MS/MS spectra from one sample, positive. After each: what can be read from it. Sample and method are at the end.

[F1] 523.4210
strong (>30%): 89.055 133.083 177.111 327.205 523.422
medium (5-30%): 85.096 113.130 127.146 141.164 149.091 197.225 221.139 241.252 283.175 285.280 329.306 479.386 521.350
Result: Ion formula probably C28H59O8+. This scan alone may not settle the call. It comes off at 5.3 min.

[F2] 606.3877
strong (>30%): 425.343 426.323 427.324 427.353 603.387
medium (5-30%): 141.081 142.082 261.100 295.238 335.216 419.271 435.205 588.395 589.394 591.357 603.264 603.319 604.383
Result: Neutral losses: C6H12O6 to 426.323. It comes off at 4.1 min.

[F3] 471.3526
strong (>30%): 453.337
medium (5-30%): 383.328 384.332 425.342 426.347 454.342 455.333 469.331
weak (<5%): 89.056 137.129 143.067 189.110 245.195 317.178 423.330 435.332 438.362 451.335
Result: Neutral losses: H2O to 453.337, CH2O2 to 425.342. It comes off at 5.2 min.

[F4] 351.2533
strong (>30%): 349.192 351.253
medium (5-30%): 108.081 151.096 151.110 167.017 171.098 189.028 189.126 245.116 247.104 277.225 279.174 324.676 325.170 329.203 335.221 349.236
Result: Ion formula probably C21H35O4+. This scan alone may not settle the call. It comes off at 4.3 min.

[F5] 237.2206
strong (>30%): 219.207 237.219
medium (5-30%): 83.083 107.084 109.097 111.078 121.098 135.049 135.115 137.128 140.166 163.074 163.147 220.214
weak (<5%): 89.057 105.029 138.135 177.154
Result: Composition C16H29O+; not identified further. It comes off at 5.2 min.

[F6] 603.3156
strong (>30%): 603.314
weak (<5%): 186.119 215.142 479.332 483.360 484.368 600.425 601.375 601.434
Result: Ion formula probably C28H51NaO10P+. What was isolated is the M+2 isotope of that ion. It comes off at 5.5 min.

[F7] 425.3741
strong (>30%): 322.311 [C21H40NO+]
medium (5-30%): 323.314 425.376 [C25H49N2O3+ (precursor)]
weak (<5%): 423.235
Result: [M+H]+ of C25H48N2O3; a weak lead is CCCCCCCCC=CCCCCCCCC(=O)NCCC[N+](C)(C)CC(=O)[O-] or something close to it. Confidence 0.69. It comes off at 4.5 min.
Structure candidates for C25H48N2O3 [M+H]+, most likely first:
- CCCCCCCCC=CCCCCCCCC(=O)NCCC[N+](C)(C)CC(=O)[O-] 0.69
- not listed 0.31

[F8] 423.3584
strong (>30%): 320.294 [C21H38NO+]
medium (5-30%): 321.296 423.360 [C25H47N2O3+ (precursor)]
Result: [M+H]+ of C25H46N2O3; a weak lead is CCCCCC=CCC=CCCCCCCCC(=O)NCCC[N+](C)(C)CC(=O)[O-] or something close to it. Confidence 0.55. It comes off at 4.3 min.
Structure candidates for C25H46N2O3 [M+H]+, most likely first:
- CCCCCC=CCC=CCCCCCCCC(=O)NCCC[N+](C)(C)CC(=O)[O-] 0.55
- not listed 0.45

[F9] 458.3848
strong (>30%): 188.126 [C9H18NO3+] 458.385 [C26H52NO5+ (precursor)]
medium (5-30%): 189.131 206.137 [C9H20NO4+] 455.374
weak (<5%): 137.132 [C10H17+] 147.117 170.115 190.130 207.137 423.364 439.363 441.379 456.387
Result: Ion formula probably C26H52NO5+. Confidence 0.72. It comes off at 5.6 min.
Structure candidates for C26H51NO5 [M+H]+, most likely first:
- CCCCCCCCCCCCCCCCC(=O)OCCCNC(=O)C(O)C(C)(C)CO (in silico) 0.12
- not listed 0.88

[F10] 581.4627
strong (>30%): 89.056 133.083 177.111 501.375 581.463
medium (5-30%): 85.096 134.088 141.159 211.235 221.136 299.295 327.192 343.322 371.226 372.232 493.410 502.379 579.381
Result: Ion C31H65O9+, likely [M+H]+ of C31H64O9; structure open. It comes off at 5.5 min.

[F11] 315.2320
strong (>30%): 315.232 [C21H31O2+ (precursor)]
medium (5-30%): 135.115 [C10H15+] 149.058 [C9H9O2+] 193.119 259.167 [C17H23O2+ (loss of C4H8)]
weak (<5%): 81.066 105.028 109.097 133.108 150.061 194.124 219.214 221.153 [C14H21O2+ (loss of C7H10)] 231.145 233.151 [C15H21O2+ (loss of C6H10)] 235.170 [C15H23O2+ (loss of C6H8)] 255.231 313.367
Result: Ion C21H31O2+, likely [M+H]+ of C21H30O2; structure open. Confidence 0.73. It comes off at 5.2 min.
Structure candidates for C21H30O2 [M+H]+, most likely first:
- delta9-Tetrahydrocannabinol, CCCCCc1cc(O)c2c(c1)OC(C)(C)C1CCC(C)=CC21 0.14
- Cannabidiol, C=C(C)C1CCC(C)=CC1c1c(O)cc(CCCCC)cc1O 0.12
- Isotetrahydrocannabinol, C=C(C)C1CCC2(C)CC1c1c(O)cc(CCCCC)cc1O2 0.07
- Abnormal cannabidiol, C=C(C)C1CCC(C)=CC1c1c(O)cc(O)cc1CCCCC 0.04
- not listed 0.63

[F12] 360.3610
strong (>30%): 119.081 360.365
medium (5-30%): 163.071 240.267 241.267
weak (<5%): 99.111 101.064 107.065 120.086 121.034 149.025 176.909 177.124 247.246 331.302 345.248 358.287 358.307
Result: Composition C25H46N+; not identified further. This scan alone may not settle the call. It comes off at 5.6 min.

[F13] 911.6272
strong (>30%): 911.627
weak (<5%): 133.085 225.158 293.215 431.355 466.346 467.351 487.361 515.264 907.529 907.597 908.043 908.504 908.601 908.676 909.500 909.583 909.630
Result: Ion formula probably C45H92NaO16+. The call may need more than this one scan. It comes off at 5.4 min.

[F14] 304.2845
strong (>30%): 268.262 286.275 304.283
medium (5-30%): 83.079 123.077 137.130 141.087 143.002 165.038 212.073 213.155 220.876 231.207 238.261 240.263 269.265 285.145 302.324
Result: Ion formula probably C17H38NO3+. It comes off at 4.0 min.

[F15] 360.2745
strong (>30%): 188.126 [C9H18NO3+] 206.136 [C9H20NO4+]
medium (5-30%): 109.099 121.059 123.040 151.023 155.149 163.073 [C10H11O2+] 164.077 188.095 321.143 360.272 [C19H38NO5+ (precursor)]
weak (<5%): 170.121 189.131 230.142 240.155 339.689 349.208
Result: Ion C19H38NO5+, likely [M+H]+ of C19H37NO5; structure open. Confidence 0.70. It comes off at 4.3 min.

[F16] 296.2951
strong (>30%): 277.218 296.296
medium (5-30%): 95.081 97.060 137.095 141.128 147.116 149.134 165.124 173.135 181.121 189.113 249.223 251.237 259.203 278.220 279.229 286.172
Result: Neutral losses: C2H7N to 251.237. Small ions: 141.128 C9H17O+. It comes off at 4.4 min.

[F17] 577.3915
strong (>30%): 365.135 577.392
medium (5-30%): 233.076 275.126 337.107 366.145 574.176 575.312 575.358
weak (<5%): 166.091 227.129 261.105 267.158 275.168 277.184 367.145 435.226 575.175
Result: Ion formula probably C28H58NaO10+. Another ion of the same compound would help confirm this. It comes off at 4.5 min.

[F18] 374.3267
strong (>30%): 255.230 [C16H31O2+] 374.326 [C21H44NO4+ (precursor)]
medium (5-30%): 149.054 256.238 267.160 372.318
weak (<5%): 85.024 111.079 178.062 189.120 219.158 226.083 235.128 249.147 253.206 257.244 269.272 351.206
Result: Ion C21H44NO4+, likely [M]+ of C21H44NO4; structure open. Confidence 0.79. It comes off at 4.4 min.
Structure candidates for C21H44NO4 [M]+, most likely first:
- bis(2-hydroxyethyl)-methyl-(2-tetradecanoyloxyethyl)azanium, CCCCCCCCCCCCCC(=O)OCC[N+](C)(CCO)CCO 0.51
- not listed 0.49

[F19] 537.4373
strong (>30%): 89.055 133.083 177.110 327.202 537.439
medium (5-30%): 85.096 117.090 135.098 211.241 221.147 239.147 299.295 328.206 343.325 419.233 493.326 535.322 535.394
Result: Ion C29H61O8+, likely [M+H]+ of C29H60O8; structure open. It comes off at 5.5 min.

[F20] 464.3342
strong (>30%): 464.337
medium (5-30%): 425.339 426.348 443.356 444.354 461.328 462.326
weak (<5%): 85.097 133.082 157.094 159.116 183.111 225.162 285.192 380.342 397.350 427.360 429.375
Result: Composition C25H47NNaO5+; not identified further. Another ion of the same compound would help confirm this. It comes off at 5.2 min.

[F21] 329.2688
strong (>30%): 119.082 121.097 219.210 [C16H27+] 237.220 [C16H29O+ (loss of C3H8O3)] 311.259 [C19H35O3+ (loss of H2O)]
medium (5-30%): 81.065 95.080 109.098 135.113 137.130 149.129 212.237 220.214 238.223 255.230 [C16H31O2+ (loss of C3H6O2)] 312.263 312.323 329.269 [C19H37O4+ (precursor)]
Result: A weak lead: MG 16:1, C19H36O4, [M+H]+. Confidence 0.58. It comes off at 5.0 min.

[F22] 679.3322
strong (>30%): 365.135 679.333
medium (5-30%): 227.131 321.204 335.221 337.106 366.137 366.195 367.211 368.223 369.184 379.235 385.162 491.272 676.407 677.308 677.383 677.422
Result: Tentative formulas, best first: C35H51O13+ (score 0.16, explains 75%). It comes off at 4.1 min.

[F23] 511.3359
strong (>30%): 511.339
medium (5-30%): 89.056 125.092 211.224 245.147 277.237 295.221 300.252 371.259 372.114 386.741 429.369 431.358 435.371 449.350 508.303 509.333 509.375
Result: Ion formula probably C30H48NaO5+. Another ion of the same compound would help confirm this. It comes off at 5.4 min.

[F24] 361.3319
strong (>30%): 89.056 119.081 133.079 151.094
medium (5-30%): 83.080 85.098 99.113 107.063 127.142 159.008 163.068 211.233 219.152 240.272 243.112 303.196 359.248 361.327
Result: Ion C21H45O4+, likely [M+H]+ of C21H44O4; structure open. Much of the strong signal is not assigned to this ion. It comes off at 5.5 min.

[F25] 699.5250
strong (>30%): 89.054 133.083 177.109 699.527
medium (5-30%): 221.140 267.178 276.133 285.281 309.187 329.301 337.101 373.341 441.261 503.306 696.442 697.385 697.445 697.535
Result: Ion formula probably C36H75O12+. It comes off at 5.2 min.

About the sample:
Species: Homo sapiens
Acquired on: maXis
Material: skin
Clinical group: healthy
Study: DrugMetabolism
Tags: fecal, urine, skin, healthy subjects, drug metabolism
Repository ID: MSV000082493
